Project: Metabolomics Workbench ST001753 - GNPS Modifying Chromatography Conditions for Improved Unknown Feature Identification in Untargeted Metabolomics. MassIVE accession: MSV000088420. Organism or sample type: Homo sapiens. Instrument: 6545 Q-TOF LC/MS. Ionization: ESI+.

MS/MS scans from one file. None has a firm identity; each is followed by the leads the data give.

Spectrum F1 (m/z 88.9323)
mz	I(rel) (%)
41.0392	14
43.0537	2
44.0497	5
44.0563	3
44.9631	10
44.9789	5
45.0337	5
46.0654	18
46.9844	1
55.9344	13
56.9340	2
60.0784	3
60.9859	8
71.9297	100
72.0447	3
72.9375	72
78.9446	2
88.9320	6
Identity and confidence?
Reads as inorganic or metal-containing ion.

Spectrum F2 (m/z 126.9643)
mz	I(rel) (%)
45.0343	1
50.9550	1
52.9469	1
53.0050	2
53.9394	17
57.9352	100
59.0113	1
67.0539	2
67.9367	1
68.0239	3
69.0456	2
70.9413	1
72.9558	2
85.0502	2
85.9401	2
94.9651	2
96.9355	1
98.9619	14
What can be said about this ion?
Reads as inorganic or metal-containing ion.

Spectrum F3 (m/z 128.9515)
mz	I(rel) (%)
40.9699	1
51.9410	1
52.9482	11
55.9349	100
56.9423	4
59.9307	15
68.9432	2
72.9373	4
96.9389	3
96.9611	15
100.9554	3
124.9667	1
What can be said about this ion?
Reads as inorganic or metal-containing ion.

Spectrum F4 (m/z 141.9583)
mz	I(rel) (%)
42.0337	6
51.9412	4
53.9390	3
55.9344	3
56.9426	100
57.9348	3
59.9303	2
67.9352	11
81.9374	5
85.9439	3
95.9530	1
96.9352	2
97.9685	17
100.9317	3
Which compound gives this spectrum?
Reads as inorganic or metal-containing ion.

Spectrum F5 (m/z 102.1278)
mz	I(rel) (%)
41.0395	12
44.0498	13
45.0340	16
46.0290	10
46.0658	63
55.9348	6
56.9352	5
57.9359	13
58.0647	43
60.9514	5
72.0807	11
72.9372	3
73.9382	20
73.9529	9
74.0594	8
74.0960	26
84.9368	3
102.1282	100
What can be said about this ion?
Ion formula probably C6H16N+. This spectrum alone may not be enough to confirm it.
Annotated peaks: 41.0395 = C3H5+ (C3H11N lost) | 44.0498 = C2H6N+ (C4H10 lost) | 46.0658 = C2H8N+ (C4H8 lost) | 58.0647 = C3H8N+ (C3H8 lost) | 72.0807 = C4H10N+ (C2H6 lost) | 74.0960 = C4H12N+ (C2H4 lost) | 102.1282 = C6H16N+ precursor
Candidates for C6H15N [M+H]+, with the chance of each: Triethylamine, CCN(CC)CC 0.38 | not listed 0.62

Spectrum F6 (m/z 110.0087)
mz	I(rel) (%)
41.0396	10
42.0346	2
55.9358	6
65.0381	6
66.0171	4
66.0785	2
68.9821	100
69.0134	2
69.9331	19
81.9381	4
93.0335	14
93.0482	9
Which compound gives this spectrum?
Reads as inorganic or metal-containing ion.

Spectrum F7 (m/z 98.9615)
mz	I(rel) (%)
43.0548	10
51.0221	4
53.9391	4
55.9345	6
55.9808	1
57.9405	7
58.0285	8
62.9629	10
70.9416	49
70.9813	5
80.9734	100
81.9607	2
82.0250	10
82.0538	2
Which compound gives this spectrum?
Reads as inorganic or metal-containing ion.

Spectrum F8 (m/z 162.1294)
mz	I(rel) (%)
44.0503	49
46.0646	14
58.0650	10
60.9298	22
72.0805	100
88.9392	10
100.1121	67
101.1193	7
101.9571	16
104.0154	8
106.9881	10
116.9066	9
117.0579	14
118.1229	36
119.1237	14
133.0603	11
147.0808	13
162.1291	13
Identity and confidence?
Low-mass fragments fit 100.1121 C6H14N+, 72.0805 C4H10N+, 58.0650 C3H8N+, 46.0646 C2H8N+, 44.0503 C2H6N+.

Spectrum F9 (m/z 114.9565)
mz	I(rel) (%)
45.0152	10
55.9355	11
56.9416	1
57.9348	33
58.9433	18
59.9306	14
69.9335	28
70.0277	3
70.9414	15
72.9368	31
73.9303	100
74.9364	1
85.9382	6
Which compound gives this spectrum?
Reads as inorganic or metal-containing ion.

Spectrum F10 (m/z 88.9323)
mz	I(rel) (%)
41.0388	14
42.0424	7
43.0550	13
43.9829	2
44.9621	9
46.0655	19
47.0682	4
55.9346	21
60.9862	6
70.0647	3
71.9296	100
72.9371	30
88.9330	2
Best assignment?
Reads as iron adduct ion (FeHO2+).

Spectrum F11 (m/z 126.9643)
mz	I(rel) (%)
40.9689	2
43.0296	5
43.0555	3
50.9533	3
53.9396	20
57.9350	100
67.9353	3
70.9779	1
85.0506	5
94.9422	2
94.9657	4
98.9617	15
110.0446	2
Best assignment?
Reads as inorganic or metal-containing ion.

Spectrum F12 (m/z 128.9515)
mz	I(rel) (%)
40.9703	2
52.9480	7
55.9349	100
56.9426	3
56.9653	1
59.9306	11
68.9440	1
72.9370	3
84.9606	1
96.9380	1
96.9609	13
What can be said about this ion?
Reads as inorganic or metal-containing ion.

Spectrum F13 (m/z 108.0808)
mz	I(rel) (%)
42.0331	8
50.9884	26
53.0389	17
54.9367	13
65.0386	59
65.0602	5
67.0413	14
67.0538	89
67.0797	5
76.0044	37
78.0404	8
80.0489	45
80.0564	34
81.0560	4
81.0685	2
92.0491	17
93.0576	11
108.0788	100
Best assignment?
Neutral losses: C2H4 to 80.0489. Formula candidates: C7H10N+ (score 0.87, explains 57%). The first would be C7H9N as [M+H]+. Under C7H10N+: fragments: 92.0491 C6H6N+, 80.0489 C5H6N+, 67.0538 C5H7+, 65.0386 C5H5+, 53.0389 C4H5+, 42.0331 C2H4N+. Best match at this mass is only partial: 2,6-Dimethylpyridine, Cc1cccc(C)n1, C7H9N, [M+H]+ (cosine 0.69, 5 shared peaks).

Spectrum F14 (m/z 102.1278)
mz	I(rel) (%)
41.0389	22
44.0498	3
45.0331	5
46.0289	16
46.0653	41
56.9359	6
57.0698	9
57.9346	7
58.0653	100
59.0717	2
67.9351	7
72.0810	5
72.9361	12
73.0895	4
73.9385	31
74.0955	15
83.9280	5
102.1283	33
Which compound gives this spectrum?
Likely Triethylamine, CCN(CC)CC (C6H15N, [M+H]+).
Annotated peaks: 41.0389 = C3H5+ (C3H11N lost) | 46.0653 = C2H8N+ (C4H8 lost) | 57.0698 = C4H9+ (C2H7N lost) | 58.0653 = C3H8N+ (C3H8 lost) | 72.0810 = C4H10N+ (C2H6 lost) | 74.0955 = C4H12N+ (C2H4 lost) | 102.1283 = C6H16N+ precursor
Candidates for C6H15N [M+H]+, with the chance of each: Triethylamine, CCN(CC)CC 0.79 | not listed 0.21

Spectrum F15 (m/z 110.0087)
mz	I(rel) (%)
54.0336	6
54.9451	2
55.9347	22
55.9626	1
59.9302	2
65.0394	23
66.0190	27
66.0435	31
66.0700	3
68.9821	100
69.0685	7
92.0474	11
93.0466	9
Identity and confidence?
Neutral losses: CO2 to 66.0190.

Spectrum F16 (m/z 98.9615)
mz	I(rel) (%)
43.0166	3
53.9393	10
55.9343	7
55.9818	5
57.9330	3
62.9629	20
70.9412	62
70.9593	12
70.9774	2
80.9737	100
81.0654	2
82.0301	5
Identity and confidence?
Reads as inorganic or metal-containing ion.

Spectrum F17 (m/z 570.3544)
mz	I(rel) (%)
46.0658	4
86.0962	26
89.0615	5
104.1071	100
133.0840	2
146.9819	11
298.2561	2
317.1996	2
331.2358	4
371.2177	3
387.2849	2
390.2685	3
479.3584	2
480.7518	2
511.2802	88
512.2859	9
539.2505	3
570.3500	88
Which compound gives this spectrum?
Tentatively the lipid LPC 20:2 (C28H54NO7P, [M+Na]+).
Annotated peaks: 46.0658 = C2H8N+ | 86.0962 = C5H12N+ | 104.1071 = C5H14NO+ | 146.9819 = C2H5NaO4P+ | 511.2802 = C25H45NaO7P+ (C3H9N lost) | 570.3500 = C28H54NNaO7P+ precursor

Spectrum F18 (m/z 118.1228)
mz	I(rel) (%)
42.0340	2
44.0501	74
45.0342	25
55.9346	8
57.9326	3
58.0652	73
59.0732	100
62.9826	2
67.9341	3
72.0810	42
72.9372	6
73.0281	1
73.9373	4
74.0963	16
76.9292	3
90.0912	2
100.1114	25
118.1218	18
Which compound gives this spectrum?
Likely N,N-Diethylethanolamine, CCN(CC)CCO (C6H15NO, [M+H]+). Class: Organonitrogen compounds.
Annotated peaks: 44.0501 = C2H6N+ (C4H10O lost) | 45.0342 = C2H5O+ (C4H11N lost) | 58.0652 = C3H8N+ (C3H8O lost) | 72.0810 = C4H10N+ (C2H6O lost) | 74.0963 = C4H12N+ (C2H4O lost) | 100.1114 = C6H14N+ (H2O lost) | 118.1218 = C6H16NO+ precursor
Candidates for C6H15NO [M+H]+, with the chance of each: N,N-Diethylethanolamine, CCN(CC)CCO 0.80 | not listed 0.20

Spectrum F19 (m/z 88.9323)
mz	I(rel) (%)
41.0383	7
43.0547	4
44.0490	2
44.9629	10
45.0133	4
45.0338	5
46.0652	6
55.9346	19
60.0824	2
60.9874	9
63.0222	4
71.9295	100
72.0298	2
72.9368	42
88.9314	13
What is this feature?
Reads as inorganic or metal-containing ion.

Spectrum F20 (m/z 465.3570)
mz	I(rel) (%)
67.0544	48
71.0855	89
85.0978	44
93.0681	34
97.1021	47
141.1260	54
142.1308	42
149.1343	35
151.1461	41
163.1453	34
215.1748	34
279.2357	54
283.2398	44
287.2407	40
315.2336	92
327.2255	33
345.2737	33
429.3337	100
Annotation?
Ion formula probably C28H49O5+. Much of the strong signal is not assigned to this ion.

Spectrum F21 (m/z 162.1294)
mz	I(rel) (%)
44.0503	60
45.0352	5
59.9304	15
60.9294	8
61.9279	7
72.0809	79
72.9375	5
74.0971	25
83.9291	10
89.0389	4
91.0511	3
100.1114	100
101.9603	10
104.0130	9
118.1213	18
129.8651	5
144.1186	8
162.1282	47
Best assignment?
Low-mass fragments fit 100.1114 C6H14N+, 72.0809 C4H10N+, 44.0503 C2H6N+.

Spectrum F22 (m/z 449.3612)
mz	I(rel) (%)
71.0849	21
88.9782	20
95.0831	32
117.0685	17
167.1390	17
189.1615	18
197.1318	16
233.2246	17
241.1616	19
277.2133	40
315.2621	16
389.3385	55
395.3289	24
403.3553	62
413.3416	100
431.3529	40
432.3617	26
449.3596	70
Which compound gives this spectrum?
Ion formula C28H49O4+; adduct and structure open.

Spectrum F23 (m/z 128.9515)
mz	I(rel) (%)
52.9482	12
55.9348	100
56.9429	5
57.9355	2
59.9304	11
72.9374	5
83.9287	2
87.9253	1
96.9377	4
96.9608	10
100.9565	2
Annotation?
Reads as inorganic or metal-containing ion.

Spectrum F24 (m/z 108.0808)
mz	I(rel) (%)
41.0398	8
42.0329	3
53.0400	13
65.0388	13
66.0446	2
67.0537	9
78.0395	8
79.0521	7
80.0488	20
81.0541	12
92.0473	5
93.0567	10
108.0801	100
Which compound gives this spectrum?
Ion formula probably C7H10N+. This spectrum alone may not be enough to confirm it.
Annotated peaks: 42.0329 = C2H4N+ (C5H6 lost) | 65.0388 = C5H5+ (C2H5N lost) | 67.0537 = C5H7+ (C2H3N lost) | 80.0488 = C5H6N+ (C2H4 lost) | 93.0567 = C6H7N+• | 108.0801 = C7H10N+ precursor

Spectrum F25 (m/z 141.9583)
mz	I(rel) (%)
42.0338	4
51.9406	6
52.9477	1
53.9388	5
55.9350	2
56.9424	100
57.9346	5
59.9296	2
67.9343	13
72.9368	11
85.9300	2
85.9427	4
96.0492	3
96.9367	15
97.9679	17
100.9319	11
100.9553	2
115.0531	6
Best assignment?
Reads as inorganic or metal-containing ion.
